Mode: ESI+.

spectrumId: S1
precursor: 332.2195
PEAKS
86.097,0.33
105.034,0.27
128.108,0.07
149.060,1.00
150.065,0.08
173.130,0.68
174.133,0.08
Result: Tentatively Ser-Leu-Ile, CCC(C)C(NC(=O)C(CC(C)C)NC(=O)C(N)CO)C(=O)O or a related isomer (C15H29N3O5, [M+H]+). Likely class: Carboxylic acids and derivatives. Eluted at 3.1 min.
Candidates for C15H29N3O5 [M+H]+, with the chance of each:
  Ser-Leu-Leu, CC(C)CC(NC(=O)C(CC(C)C)NC(=O)C(N)CO)C(=O)O: 15%
  Ser-Ile-Leu, CCC(C)C(NC(=O)C(N)CO)C(=O)NC(CC(C)C)C(=O)O: 5%
  Ser-Leu-Ile, CCC(C)C(NC(=O)C(CC(C)C)NC(=O)C(N)CO)C(=O)O: 4%
  Ser-Ile-Ile, CCC(C)C(NC(=O)C(NC(=O)C(N)CO)C(C)CC)C(=O)O: 4%
  something else: 72%
Peak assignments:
  86.097 C5H12N+
  105.034 C7H5O+
  128.108 C7H14NO+
  149.060 C9H9O2+
  173.130 C8H17N2O2+

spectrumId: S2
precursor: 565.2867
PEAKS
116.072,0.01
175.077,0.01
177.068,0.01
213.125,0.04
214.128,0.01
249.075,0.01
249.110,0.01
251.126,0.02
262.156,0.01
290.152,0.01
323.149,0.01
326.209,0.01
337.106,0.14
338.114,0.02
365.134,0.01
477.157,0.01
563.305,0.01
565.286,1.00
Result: Ion formula probably C24H46NaO13+. This ion alone may not settle the call. Eluted at 3.2 min.

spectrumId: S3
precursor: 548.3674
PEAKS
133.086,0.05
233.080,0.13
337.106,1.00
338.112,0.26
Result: Ion formula probably C24H54NO12+. A better scan would help confirm this. Some main peaks are unassigned, so the spectrum may be mixed. Eluted at 3.3 min.

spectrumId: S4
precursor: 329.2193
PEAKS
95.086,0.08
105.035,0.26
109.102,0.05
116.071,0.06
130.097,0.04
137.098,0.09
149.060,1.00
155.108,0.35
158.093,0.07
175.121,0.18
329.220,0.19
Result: Ion formula probably C15H29N4O4+. Eluted at 3.3 min.
Candidates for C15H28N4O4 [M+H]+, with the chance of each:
  CCCCCC(=O)CCC(=O)NC(CCCNC(=N)N)C(=O)O (in silico): 15%
  something else: 85%
Peak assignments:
  95.086 C7H11+
  105.035 C7H5O+
  109.102 C8H13+
  116.071 C5H10NO2+
  130.097 C5H12N3O+
  137.098 C9H13O+
  149.060 C9H9O2+
  155.108 C9H15O2+
  158.093 C6H12N3O2+
  175.121 C6H15N4O2+
  329.220 C15H29N4O4+ (precursor)

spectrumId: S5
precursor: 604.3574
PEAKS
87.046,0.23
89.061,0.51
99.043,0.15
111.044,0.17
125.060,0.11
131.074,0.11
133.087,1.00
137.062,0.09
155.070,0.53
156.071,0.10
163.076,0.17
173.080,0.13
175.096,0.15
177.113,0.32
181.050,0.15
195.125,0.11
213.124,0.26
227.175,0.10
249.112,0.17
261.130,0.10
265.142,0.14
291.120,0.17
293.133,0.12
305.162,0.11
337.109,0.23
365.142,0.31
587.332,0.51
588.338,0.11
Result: C26H54NO14+; most likely C26H50O14 as [M+NH4]+. No structure assigned. A better scan would help confirm this. Eluted at 3.3 min.
Peak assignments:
  87.046 C4H7O2+
  89.061 C4H9O2+
  99.043 C5H7O2+
  111.044 C6H7O2+
  125.060 C7H9O2+
  133.087 C6H13O3+
  137.062 C8H9O2+
  155.070 C8H11O3+
  163.076 C10H11O2+
  173.080 C8H13O4+
  175.096 C8H15O4+
  177.113 C8H17O4+
  181.050 C9H9O4+
  195.125 C8H19O5+
  249.112 C14H17O4+
  261.130 C19H17O+
  265.142 C15H21O4+
  291.120 C23H15+
  293.133 C23H17+
  305.162 C14H25O7+
  587.332 C26H51O14+ (loss of NH3)

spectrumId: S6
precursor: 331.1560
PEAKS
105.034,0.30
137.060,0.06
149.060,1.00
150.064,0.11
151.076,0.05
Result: C19H23O5+; most likely C19H22O5 as [M+H]+. No structure assigned. A better scan would help confirm this. Eluted at 3.3 min.
Peak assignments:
  105.034 C7H5O+
  137.060 C8H9O2+
  149.060 C9H9O2+
  151.076 C9H11O2+

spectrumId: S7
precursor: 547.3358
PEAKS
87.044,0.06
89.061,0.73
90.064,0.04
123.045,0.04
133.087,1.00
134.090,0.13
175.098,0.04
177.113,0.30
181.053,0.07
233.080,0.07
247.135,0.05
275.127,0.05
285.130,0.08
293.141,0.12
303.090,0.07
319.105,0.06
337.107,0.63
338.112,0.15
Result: [M+H]+ of C24H50O13, probably dodecaethylene glycol, OCCOCCOCCOCCOCCOCCOCCOCCOCCOCCOCCOCCO. Likely class: Organooxygen compounds. Eluted at 3.3 min.
Candidates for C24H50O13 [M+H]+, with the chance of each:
  dodecaethylene glycol, OCCOCCOCCOCCOCCOCCOCCOCCOCCOCCOCCOCCO: 76%
  something else: 24%
Peak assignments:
  87.044 C4H7O2+
  89.061 C4H9O2+ (piece *CCOCCO)
  123.045 C7H7O2+
  133.087 C6H13O3+ (piece *CCOCCOCCO)
  175.098 C8H15O4+
  177.113 C8H17O4+ (piece *CCOCCOCCOCCO)
  233.080 C13H13O4+
  247.135 C15H19O3+
  275.127 C16H19O4+
  293.141 C16H21O5+
  303.090 C9H19O11+

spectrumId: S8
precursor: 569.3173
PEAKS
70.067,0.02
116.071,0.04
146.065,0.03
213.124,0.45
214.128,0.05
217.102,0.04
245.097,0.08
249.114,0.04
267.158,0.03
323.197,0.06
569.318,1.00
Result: [M+Na]+ of C24H50O13, probably dodecaethylene glycol, OCCOCCOCCOCCOCCOCCOCCOCCOCCOCCOCCOCCO. Likely class: Organooxygen compounds. This ion alone may not settle the call. Eluted at 3.3 min.

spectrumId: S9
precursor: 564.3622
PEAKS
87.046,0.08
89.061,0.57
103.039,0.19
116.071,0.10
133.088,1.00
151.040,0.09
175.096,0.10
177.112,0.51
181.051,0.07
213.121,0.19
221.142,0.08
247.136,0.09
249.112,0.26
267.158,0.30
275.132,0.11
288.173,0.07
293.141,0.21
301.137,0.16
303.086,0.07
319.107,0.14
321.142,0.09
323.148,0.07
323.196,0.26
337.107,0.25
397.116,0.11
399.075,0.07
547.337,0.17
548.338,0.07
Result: [M+NH4]+ of C24H50O13, probably dodecaethylene glycol, OCCOCCOCCOCCOCCOCCOCCOCCOCCOCCOCCOCCO. Likely class: Organooxygen compounds. Eluted at 3.4 min.
Candidates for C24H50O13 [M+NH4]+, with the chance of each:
  dodecaethylene glycol, OCCOCCOCCOCCOCCOCCOCCOCCOCCOCCOCCOCCO: 70%
  something else: 30%
Peak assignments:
  87.046 C4H7O2+
  89.061 C4H9O2+ (piece *CCOCCO)
  103.039 C4H7O3+
  133.088 C6H13O3+ (piece *CCOCCOCCO)
  151.040 C8H7O3+
  175.096 C8H15O4+
  177.112 C8H17O4+ (piece *CCOCCOCCOCCO)
  181.051 C9H9O4+
  247.136 C15H19O3+
  249.112 C14H17O4+
  267.158 C15H23O4+
  293.141 C16H21O5+
  547.337 C24H51O13+ (loss of NH3)

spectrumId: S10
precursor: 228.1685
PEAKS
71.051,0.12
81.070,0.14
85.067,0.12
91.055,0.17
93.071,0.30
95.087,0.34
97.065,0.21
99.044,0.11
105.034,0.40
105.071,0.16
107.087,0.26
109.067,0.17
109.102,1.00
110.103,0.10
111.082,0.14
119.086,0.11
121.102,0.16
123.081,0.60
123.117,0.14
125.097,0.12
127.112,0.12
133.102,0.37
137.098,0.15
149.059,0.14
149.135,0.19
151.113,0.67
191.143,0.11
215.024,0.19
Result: C13H23O3+; most likely C13H22O3 as [M+H]+. No structure assigned. What was isolated is the M+1 isotope of that ion. Eluted at 3.4 min.

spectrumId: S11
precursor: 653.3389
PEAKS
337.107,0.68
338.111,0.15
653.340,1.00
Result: Ion formula probably C28H54NaO15+. This ion alone may not settle the call. Eluted at 3.4 min.

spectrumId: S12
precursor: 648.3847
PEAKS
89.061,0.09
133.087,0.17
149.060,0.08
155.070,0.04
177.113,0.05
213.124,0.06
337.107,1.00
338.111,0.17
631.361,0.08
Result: C28H58NO15+; most likely C28H54O15 as [M+NH4]+. No structure assigned. Eluted at 3.4 min.
Candidates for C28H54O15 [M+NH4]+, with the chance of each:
  O=C(O)CCCCC(=O)OCCOCCOCCOCCOCCOCCOCCOCCOCCOCCOCCO: 4%
  OCCOCCOCCOCCOCCOCCOC1COC2C(OCCOCCOCCOCCOCCO)COC12 (in silico): 3%
  O=C(CCCCC(=O)OCCOCCOCCOCCOCCOCCO)OCCOCCOCCOCCOCCO (in silico): 3%
  something else: 90%
Peak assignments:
  89.061 C4H9O2+
  133.087 C6H13O3+
  149.060 C9H9O2+
  155.070 C8H11O3+
  177.113 C8H17O4+
  631.361 C28H55O15+ (loss of NH3)

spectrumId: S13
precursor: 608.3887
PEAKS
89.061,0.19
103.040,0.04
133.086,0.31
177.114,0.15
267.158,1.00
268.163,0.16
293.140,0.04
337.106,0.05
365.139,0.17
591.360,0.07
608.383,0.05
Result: [M+NH4]+ of C26H54O14; best candidate, uncertain: HO-PEG13-OH, OCCOCCOCCOCCOCCOCCOCCOCCOCCOCCOCCOCCOCCO. Eluted at 3.4 min.
Candidates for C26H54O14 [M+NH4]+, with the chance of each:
  HO-PEG13-OH, OCCOCCOCCOCCOCCOCCOCCOCCOCCOCCOCCOCCOCCO: 69%
  something else: 31%
Peak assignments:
  89.061 C4H9O2+
  103.040 C4H7O3+
  133.086 C6H13O3+
  177.114 C8H17O4+
  267.158 C15H23O4+
  293.140 C16H21O5+
  591.360 C26H55O14+ (loss of NH3)
  608.383 C26H58NO14+ (precursor)

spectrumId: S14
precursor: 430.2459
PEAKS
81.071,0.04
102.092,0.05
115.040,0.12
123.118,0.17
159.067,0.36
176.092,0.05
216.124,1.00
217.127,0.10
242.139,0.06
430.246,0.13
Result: [M+H]+ of C21H35NO8, probably COC(=O)CCC(=O)OCCN1C(C)(C)CC(OC(=O)CCC(=O)OC)CC1(C)C. Likely class: Carboxylic acids and derivatives. Eluted at 3.4 min.
Candidates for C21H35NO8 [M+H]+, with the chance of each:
  COC(=O)CCC(=O)OCCN1C(C)(C)CC(OC(=O)CCC(=O)OC)CC1(C)C: 78%
  something else: 22%
Peak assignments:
  81.071 C6H9+
  102.092 C5H12NO+
  115.040 C5H7O3+ (piece *C(=O)CCC(=O)OC)
  123.118 C9H15+
  159.067 C7H11O4+ (piece *CCOC(=O)CCC(=O)OC)
  176.092 C7H14NO4+
  216.124 C10H18NO4+
  242.139 C12H20NO4+

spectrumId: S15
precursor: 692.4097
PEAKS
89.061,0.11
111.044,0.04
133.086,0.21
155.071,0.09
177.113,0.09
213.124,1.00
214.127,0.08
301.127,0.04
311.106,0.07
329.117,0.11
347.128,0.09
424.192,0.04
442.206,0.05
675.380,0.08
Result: Composition C30H62NO16+; not identified further. A better scan would help confirm this. Some main peaks are unassigned, so the spectrum may be mixed. Eluted at 3.5 min.

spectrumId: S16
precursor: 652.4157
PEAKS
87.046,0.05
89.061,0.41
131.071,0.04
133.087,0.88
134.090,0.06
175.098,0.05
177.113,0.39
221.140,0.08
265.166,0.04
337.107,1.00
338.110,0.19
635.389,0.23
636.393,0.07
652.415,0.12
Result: Composition C28H62NO15+; not identified further. Likely class: Organooxygen compounds. Eluted at 3.5 min.
Peak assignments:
  87.046 C4H7O2+
  89.061 C4H9O2+
  131.071 C6H11O3+
  133.087 C6H13O3+
  175.098 C8H15O4+
  177.113 C8H17O4+
  221.140 C10H21O5+
  265.166 C12H25O6+
  635.389 C28H59O15+ (loss of NH3)
  652.415 C28H62NO15+ (precursor)

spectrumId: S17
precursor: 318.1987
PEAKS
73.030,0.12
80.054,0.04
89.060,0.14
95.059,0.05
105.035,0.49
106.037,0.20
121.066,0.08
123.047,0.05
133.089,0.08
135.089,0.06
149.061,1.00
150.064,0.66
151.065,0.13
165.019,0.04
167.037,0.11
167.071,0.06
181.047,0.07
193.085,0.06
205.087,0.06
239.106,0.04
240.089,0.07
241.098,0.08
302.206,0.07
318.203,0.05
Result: Small ions: 89.060 C4H9O2+, 73.030 C3H5O2+. No confident formula. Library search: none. Eluted at 3.5 min.

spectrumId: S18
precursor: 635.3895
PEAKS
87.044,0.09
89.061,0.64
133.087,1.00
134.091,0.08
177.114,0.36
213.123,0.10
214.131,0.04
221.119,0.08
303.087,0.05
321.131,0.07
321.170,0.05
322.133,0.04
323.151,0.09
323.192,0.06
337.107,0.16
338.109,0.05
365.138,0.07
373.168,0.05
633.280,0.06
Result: [M+H]+ of C28H58O15, probably HO-PEG14-OH, OCCOCCOCCOCCOCCOCCOCCOCCOCCOCCOCCOCCOCCOCCO. Likely class: Organooxygen compounds. Eluted at 3.5 min.
Candidates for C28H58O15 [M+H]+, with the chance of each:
  HO-PEG14-OH, OCCOCCOCCOCCOCCOCCOCCOCCOCCOCCOCCOCCOCCOCCO: 77%
  something else: 23%
Peak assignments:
  87.044 C4H7O2+
  89.061 C4H9O2+ (piece *CCOCCO)
  133.087 C6H13O3+ (piece *CCOCCOCCO)
  177.114 C8H17O4+ (piece *CCOCCOCCOCCO)
  221.119 C13H17O3+
  303.087 C16H15O6+
  321.170 C18H25O5+
  323.151 C17H23O6+
  373.168 C14H29O11+

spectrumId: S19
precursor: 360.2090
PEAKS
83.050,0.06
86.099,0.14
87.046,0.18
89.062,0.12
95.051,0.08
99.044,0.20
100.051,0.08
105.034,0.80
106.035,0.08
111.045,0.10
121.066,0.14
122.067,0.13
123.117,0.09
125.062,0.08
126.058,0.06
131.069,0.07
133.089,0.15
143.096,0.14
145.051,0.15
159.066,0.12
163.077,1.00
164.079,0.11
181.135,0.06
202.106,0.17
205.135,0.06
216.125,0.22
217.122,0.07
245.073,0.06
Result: Ion formula probably C16H30N3O6+. The call may need more than this one scan. Eluted at 3.5 min.
Candidates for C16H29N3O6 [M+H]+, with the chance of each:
  Leu-Val-Glu, CC(C)CC(N)C(=O)NC(C(=O)NC(CCC(=O)O)C(=O)O)C(C)C: 10%
  Ile-Val-Glu, CCC(C)C(N)C(=O)NC(C(=O)NC(CCC(=O)O)C(=O)O)C(C)C: 5%
  something else: 85%
Peak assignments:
  83.050 C5H7O+
  86.099 C5H12N+
  87.046 C4H7O2+
  89.062 C4H9O2+
  95.051 C6H7O+
  99.044 C5H7O2+
  100.051 C3H6N3O+
  105.034 C7H5O+
  111.045 C6H7O2+
  121.066 C8H9O+
  123.117 C9H15+
  145.051 C6H9O4+
  159.066 C7H11O4+
  163.077 C10H11O2+
  181.135 C10H17N2O+
  202.106 C9H16NO4+
  216.125 C10H18NO4+

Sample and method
Organism or sample type: Homo sapiens
Mass spectrometer: maXis
Preparation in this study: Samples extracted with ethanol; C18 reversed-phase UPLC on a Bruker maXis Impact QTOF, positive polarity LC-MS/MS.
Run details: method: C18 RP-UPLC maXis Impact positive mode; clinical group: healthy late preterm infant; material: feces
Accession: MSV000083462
